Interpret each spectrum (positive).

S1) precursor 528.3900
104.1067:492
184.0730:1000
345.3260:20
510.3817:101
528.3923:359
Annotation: Losses from the precursor: H2O to 510.3817. Fragments with one fitting formula: 104.1067 C5H14NO+. Possible markers: 104.1067 (choline). Tentative formulas, best first: C28H55N3O4P+ (85% of fragment height). RT = 7.7 min

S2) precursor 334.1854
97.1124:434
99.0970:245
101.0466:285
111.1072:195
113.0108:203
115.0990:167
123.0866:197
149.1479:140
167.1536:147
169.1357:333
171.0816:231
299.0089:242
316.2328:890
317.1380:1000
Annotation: Ion formula C15H28NO7+; adduct and structure open. A better scan would help confirm this. RT = 6.4 min

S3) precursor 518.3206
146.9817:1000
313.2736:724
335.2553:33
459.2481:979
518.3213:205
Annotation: Tentatively the lipid LPC 16:0 (C24H50NO7P, [M+Na]+). Confidence 0.64. RT = 7.3 min.
Peaks: m/z 518.3213 precursor | m/z 459.2481 C21H41NaO7P+ (loss of C3H9N) | m/z 313.2736 C19H37O3+ | m/z 146.9817 C2H5NaO4P+

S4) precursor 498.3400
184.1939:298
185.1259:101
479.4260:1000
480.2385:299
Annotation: Tentative composition C27H48NO7+. A better scan would help confirm this. Much of the strong signal is not assigned to this ion. RT = 7.5 min

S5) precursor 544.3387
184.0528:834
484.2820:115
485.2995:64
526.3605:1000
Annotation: Tentative composition C28H51NO7P+. A better scan would help confirm this. Much of the strong signal is not assigned to this ion. RT = 6.7 min

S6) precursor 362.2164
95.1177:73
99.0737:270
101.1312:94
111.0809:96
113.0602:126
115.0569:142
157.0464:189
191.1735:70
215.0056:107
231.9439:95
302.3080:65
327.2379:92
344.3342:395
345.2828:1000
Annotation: Ion formula C17H32NO7+; adduct and structure open. A better scan would help confirm this. RT = 6.6 min

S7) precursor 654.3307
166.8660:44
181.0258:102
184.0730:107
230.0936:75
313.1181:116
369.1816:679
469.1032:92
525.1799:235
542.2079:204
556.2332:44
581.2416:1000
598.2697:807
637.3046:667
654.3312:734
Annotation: Tentative composition C33H54NO8P2+. A better scan would help confirm this. Confidence 0.77. RT = 7.9 min.
Peaks: m/z 654.3312 precursor | m/z 637.3046 C33H51O8P2+ (loss of NH3) | m/z 598.2697 C29H46NO8P2+ (loss of C4H8) | m/z 581.2416 C29H43O8P2+ (loss of C4H11N) | m/z 525.1799 C25H35O8P2+ | m/z 369.1816 C19H30O5P+ | m/z 230.0936 C10H17NO3P+ | m/z 184.0730 C5H15NO4P+ | m/z 181.0258 C5H10O5P+

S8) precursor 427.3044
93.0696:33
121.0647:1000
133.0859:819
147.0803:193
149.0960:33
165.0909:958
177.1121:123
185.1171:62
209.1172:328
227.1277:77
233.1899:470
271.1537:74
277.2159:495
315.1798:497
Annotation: Tentatively CC(C)(C)CC(C)(C)c1ccc(OCCOCCOCCOCCOCCO)cc1 (C24H42O6, [M+H]+). Confidence 0.69. RT = 6.2 min.
Possible structures for C24H42O6 [M+H]+ (probability): 69% CC(C)(C)CC(C)(C)c1ccc(OCCOCCOCCOCCOCCO)cc1 | 4% CCCCCC(C)(C)c1ccc(OCCOCCOCCOCCOCCO)cc1 | 27% none of these
Peaks: m/z 315.1798 C16H27O6+ | m/z 277.2159 C18H29O2+ | m/z 271.1537 C14H23O5+ | m/z 233.1899 C16H25O+ | m/z 227.1277 C12H19O4+ | m/z 209.1172 C12H17O3+ | m/z 185.1171 C10H17O3+ | m/z 165.0909 C10H13O2+ | m/z 147.0803 C10H11O+ | m/z 121.0647 C8H9O+

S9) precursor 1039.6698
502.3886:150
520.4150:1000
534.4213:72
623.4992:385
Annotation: Tentative composition C52H101N2O14P2+. A better scan would help confirm this. Much of the strong signal is not assigned to this ion. RT = 6.9 min

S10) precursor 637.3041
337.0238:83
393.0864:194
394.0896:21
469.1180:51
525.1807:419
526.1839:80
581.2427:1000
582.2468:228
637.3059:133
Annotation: Tentative composition C33H51O8P2+. Confidence 0.58. RT = 7.9 min.
Possible structures for C33H50O8P2 [M+H]+ (probability): 47% CC(C)(C)c1ccc(OP2(=O)OCC3(CO2)COP(=O)(Oc2ccc(C(C)(C)C)cc2C(C)(C)C)OC3)c(C(C)(C)C)c1 | 53% none of these
Peaks: m/z 637.3059 precursor | m/z 581.2427 C29H43O8P2+ (loss of C4H8) | m/z 525.1807 C25H35O8P2+ | m/z 469.1180 C21H27O8P2+ | m/z 393.0864 C15H23O8P2+ | m/z 337.0238 C11H15O8P2+

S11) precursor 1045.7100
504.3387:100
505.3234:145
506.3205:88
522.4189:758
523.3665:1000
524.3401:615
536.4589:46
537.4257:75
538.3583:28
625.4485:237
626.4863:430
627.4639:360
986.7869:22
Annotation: Tentative composition C52H105N2O14P2+. What was isolated is the M+2 isotope of that ion. RT = 7.9 min

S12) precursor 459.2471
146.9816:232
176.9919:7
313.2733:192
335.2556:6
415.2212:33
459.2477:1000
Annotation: Tentatively C=COP(=O)(O)OCC(O)COC(=O)CCCCCCCCCCCCCCC or a related isomer (C21H41O7P, [M+Na]+). Likely class: Glycerophospholipids. Confidence 0.51. RT = 7.6 min.
Possible structures for C21H41O7P [M+Na]+ (probability): 25% C=COP(=O)(O)OCC(O)COC(=O)CCCCCCCCCCCCCCC | 10% CCCCCCCCCCCCCCCC(=O)OCC(O)COP1(=O)OCCO1 (in silico) | 65% none of these
Peaks: m/z 459.2477 precursor | m/z 415.2212 C19H37NaO6P+ (loss of C2H4O) | m/z 313.2733 C19H37O3+ | m/z 146.9816 C2H5NaO4P+

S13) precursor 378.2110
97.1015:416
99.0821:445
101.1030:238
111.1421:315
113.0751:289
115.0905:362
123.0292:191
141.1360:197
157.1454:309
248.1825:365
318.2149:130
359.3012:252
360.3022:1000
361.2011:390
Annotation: Tentative composition C17H32NO8+. A better scan would help confirm this. RT = 7.0 min

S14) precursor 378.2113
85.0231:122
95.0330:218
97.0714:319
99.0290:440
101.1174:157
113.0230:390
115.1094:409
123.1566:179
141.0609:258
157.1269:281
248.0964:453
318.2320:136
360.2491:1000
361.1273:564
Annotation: Fragments with one fitting formula: 113.0230 C5H5O3+. RT = 6.5 min

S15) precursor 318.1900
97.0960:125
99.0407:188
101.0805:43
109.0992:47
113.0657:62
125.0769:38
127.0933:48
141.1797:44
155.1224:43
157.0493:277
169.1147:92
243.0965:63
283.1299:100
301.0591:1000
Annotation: Ion formula C15H28NO6+; adduct and structure open. A better scan would help confirm this. Much of the strong signal is not assigned to this ion. RT = 7.2 min

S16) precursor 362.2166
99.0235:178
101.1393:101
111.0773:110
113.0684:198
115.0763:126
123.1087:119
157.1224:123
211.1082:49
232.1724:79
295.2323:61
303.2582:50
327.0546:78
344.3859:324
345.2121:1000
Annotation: Ion formula C17H32NO7+; adduct and structure open. A better scan would help confirm this. RT = 6.2 min

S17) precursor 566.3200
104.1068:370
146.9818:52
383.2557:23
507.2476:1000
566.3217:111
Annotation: Probably LPC 20:4, C28H50NO7P, as [M+Na]+. Confidence 0.89. RT = 6.7 min.
Peaks: m/z 566.3217 precursor | m/z 507.2476 C25H41NaO7P+ (loss of C3H9N) | m/z 146.9818 C2H5NaO4P+ | m/z 104.1068 C5H14NO+

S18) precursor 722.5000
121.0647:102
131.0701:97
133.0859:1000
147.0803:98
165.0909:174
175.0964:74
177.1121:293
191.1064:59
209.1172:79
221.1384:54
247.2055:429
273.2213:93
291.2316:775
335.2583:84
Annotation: Tentatively CCCCCCCCCc1ccc(OCCOCCOCCOCCOCCOCCOCCOCCOCCOCCOCCO)cc1 or a related isomer (C37H68O12, [M+NH4]+). Likely class: Phenol ethers. Confidence 0.53. RT = 6.4 min.
Possible structures for C37H68O12 [M+NH4]+ (probability): 39% CCCCCCCCCc1ccc(OCCOCCOCCOCCOCCOCCOCCOCCOCCOCCOCCO)cc1 | 5% CCCCCCC(C)(C)c1ccc(OCCOCCOCCOCCOCCOCCOCCOCCOCCOCCOCCO)cc1 | 5% CCC(C)CCC(CC)c1ccc(OCCOCCOCCOCCOCCOCCOCCOCCOCCOCCOCCO)cc1 | 4% CCCCCC(C)(CC)c1ccc(OCCOCCOCCOCCOCCOCCOCCOCCOCCOCCOCCO)cc1 | 47% none of these
Peaks: m/z 335.2583 C21H35O3+ | m/z 291.2316 C19H31O2+ | m/z 273.2213 C19H29O+ | m/z 247.2055 C17H27O+ | m/z 221.1384 C10H21O5+ | m/z 209.1172 C12H17O3+ | m/z 191.1064 C12H15O2+ | m/z 177.1121 C8H17O4+ | m/z 175.0964 C8H15O4+ | m/z 165.0909 C10H13O2+ | m/z 147.0803 C10H11O+ | m/z 133.0859 C6H13O3+ | m/z 131.0701 C6H11O3+ | m/z 121.0647 C8H9O+

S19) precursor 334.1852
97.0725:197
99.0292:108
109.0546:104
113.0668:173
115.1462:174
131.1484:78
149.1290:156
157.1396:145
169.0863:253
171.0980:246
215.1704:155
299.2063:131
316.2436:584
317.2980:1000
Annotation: Ion formula C15H28NO7+; adduct and structure open. A better scan would help confirm this. RT = 7.5 min

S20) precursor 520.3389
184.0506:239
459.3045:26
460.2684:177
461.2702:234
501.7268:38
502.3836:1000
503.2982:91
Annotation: Tentative composition C26H51NO7P+. A better scan would help confirm this. Much of the strong signal is not assigned to this ion. RT = 7.2 min

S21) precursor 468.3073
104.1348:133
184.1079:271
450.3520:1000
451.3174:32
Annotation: Tentative composition C22H47NO7P+. Much of the strong signal is not assigned to this ion. RT = 6.4 min

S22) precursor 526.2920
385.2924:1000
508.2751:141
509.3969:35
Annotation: Ion formula C27H45NO7P+; adduct and structure open. A better scan would help confirm this. RT = 6.6 min

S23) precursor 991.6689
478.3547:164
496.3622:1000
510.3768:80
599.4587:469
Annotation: Ion formula C48H101N2O14P2+; adduct and structure open. A better scan would help confirm this. Confidence 0.97. RT = 7.7 min.
Peaks: m/z 510.3768 C29H52NO6+ | m/z 496.3622 C28H50NO6+

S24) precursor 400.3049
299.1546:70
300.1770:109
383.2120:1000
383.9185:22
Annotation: Tentative composition C22H42NO5+. A better scan would help confirm this. Much of the strong signal is not assigned to this ion. RT = 6.3 min

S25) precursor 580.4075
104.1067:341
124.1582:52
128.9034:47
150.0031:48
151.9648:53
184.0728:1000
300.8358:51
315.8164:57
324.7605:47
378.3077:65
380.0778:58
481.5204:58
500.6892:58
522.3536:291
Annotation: Tentative composition C28H59N3O7P+. A better scan would help confirm this. Confidence 0.72. RT = 7.8 min.
Peaks: m/z 522.3536 C26H53NO7P+ (loss of C2H6N2) | m/z 184.0728 C5H15NO4P+ | m/z 104.1067 C5H14NO+

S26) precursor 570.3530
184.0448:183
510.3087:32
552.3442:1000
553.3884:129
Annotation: Probably LPC 22:5, C30H52NO7P, as [M+H]+. A better scan would help confirm this. Confidence 0.85. RT = 7.0 min.
Peaks: m/z 552.3442 C30H51NO6P+ (loss of H2O)

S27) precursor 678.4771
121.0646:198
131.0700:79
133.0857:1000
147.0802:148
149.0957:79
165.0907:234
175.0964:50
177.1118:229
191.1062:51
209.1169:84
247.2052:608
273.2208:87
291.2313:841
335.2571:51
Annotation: Tentatively CCCCCCCCCc1ccc(OCCOCCOCCOCCOCCOCCOCCOCCOCCOCCO)cc1 or a related isomer (C35H64O11, [M+NH4]+). Likely class: Phenol ethers. Confidence 0.53. RT = 6.5 min.
Possible structures for C35H64O11 [M+NH4]+ (probability): 34% CCCCCCCCCc1ccc(OCCOCCOCCOCCOCCOCCOCCOCCOCCOCCO)cc1 | 6% CC(C)CC(C)CC(C)c1ccc(OCCOCCOCCOCCOCCOCCOCCOCCOCCOCCO)cc1 | 6% CCC(C)CCC(CC)c1ccc(OCCOCCOCCOCCOCCOCCOCCOCCOCCOCCO)cc1 | 4% CCCCCCC(C)(C)c1ccc(OCCOCCOCCOCCOCCOCCOCCOCCOCCOCCO)cc1 | 3% CC(C)CCCCCCc1ccc(OCCOCCOCCOCCOCCOCCOCCOCCOCCOCCO)cc1 | 47% none of these
Peaks: m/z 335.2571 C21H35O3+ | m/z 291.2313 C19H31O2+ | m/z 273.2208 C19H29O+ | m/z 247.2052 C17H27O+ | m/z 209.1169 C12H17O3+ | m/z 191.1062 C12H15O2+ | m/z 177.1118 C8H17O4+ | m/z 175.0964 C8H15O4+ | m/z 165.0907 C10H13O2+ | m/z 149.0957 C10H13O+ | m/z 147.0802 C10H11O+ | m/z 133.0857 C6H13O3+ | m/z 131.0700 C6H11O3+ | m/z 121.0646 C8H9O+

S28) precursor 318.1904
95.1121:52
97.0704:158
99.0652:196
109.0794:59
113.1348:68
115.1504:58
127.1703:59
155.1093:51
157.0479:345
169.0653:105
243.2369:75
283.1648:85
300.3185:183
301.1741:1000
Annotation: Ion formula C15H28NO6+; adduct and structure open. A better scan would help confirm this. Much of the strong signal is not assigned to this ion. RT = 6.3 min

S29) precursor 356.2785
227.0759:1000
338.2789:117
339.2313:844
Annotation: Tentative composition C20H38NO4+. A better scan would help confirm this. Much of the strong signal is not assigned to this ion. RT = 6.5 min

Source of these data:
Sample origin: Homo sapiens
Mass spectrometer: LTQ Velos ETD
Method: LC-MS/MS lipidomics positive mode
Clinical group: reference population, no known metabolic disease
Material: blood plasma
Project: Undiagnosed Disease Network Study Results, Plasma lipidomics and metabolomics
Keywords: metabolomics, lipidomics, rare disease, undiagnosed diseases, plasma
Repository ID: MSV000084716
